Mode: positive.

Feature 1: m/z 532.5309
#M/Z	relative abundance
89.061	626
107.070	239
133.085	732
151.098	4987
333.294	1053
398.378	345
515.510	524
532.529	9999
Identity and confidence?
Best ion formula, uncertain: C32H70NO4+. A better scan would help confirm this. Retention time: 469 s.

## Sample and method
Source: Homo sapiens
Method: positive mode QTOF
Clinical group: bipolar disorder (type I)
Material: fasted plasma
Data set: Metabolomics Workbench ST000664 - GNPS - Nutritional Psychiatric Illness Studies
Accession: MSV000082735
